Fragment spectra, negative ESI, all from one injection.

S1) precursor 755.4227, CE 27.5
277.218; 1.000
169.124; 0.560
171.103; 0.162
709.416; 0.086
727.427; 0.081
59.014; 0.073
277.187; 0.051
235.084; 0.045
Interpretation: Small ions: 171.103 C9H15O3-, 169.124 C10H17O2-, 59.014 C2H3O2-.

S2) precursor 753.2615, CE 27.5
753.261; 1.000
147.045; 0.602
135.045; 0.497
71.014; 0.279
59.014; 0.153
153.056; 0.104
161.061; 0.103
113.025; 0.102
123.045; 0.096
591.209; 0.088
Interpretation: C35H45O18-; most likely C35H46O18 as [M-H]-. No structure assigned.
Assigned peaks: m/z 59.014 C2H3O2- | m/z 71.014 C3H3O2- | m/z 113.025 C5H5O3- | m/z 123.045 C7H7O2- | m/z 135.045 C8H7O2- | m/z 147.045 C9H7O2- | m/z 153.056 C8H9O3- | m/z 161.061 C10H9O2- | m/z 591.209 C29H35O13- | m/z 753.261 C35H45O18- (precursor)

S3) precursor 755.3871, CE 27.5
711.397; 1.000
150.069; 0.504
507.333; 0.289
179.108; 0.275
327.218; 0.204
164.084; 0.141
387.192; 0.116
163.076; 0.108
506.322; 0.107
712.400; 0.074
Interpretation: C38H59O15-; most likely C38H60O15 as [M-H]-. No structure assigned.
Assigned peaks: m/z 150.069 C9H10O2-• | m/z 163.076 C10H11O2- | m/z 164.084 C10H12O2-• | m/z 179.108 C11H15O2- | m/z 327.218 C18H31O5- | m/z 507.333 C29H47O7- | m/z 711.397 C37H59O13- (CO2 lost)

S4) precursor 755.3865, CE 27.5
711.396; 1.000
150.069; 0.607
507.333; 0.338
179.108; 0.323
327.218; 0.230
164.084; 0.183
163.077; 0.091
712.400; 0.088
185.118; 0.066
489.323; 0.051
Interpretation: C38H59O15-; most likely C38H60O15 as [M-H]-. No structure assigned.
Assigned peaks: m/z 150.069 C9H10O2-• | m/z 163.077 C10H11O2- | m/z 164.084 C10H12O2-• | m/z 179.108 C11H15O2- | m/z 185.118 C10H17O3- | m/z 327.218 C18H31O5- | m/z 489.323 C29H45O6- | m/z 507.333 C29H47O7- | m/z 711.396 C37H59O13- (CO2 lost)

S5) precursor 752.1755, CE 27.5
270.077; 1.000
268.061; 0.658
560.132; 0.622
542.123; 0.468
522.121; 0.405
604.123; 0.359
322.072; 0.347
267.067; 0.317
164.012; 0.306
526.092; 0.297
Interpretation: Ranked ion formulas (unconfirmed): C36H35NO15P- (score 0.15, explains 100%).

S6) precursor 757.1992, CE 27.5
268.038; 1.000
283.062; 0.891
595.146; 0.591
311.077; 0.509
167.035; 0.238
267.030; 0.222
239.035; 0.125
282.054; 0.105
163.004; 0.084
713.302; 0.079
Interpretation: Best ion formula, uncertain: C36H37O18-.
Assigned peaks: m/z 167.035 C8H7O4- | m/z 268.038 C15H8O5-• | m/z 282.054 C16H10O5-• | m/z 283.062 C16H11O5- | m/z 311.077 C14H15O8- | m/z 595.146 C30H27O13-

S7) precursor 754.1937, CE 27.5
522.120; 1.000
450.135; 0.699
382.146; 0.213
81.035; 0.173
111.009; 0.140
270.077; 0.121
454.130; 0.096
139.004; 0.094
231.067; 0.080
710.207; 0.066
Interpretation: Small ions: 111.009 C5H3O3-, 81.035 C5H5O-.

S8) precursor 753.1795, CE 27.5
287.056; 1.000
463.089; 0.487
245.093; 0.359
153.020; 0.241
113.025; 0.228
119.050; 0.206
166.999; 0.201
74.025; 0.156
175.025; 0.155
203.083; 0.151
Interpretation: Ranked ion formulas (unconfirmed): C23H37N4O24- (score 0.60, explains 100%). Under C23H37N4O24-: peaks explained: 463.089 C21H19O12-, 287.056 C15H11O6-, 245.093 C13H13N2O3-, 203.083 C11H11N2O2-, 175.025 C6H7O6-, 153.020 C7H5O4-, 119.050 C8H7O-, 113.025 C5H5O3-, 74.025 C2H4NO2-.

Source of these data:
Study organism: Scutellaria barbata
Acquired on: Q Exactive
Project: Reference metabolome of Scutellaria barbata, several tissues, redundant spectra removed
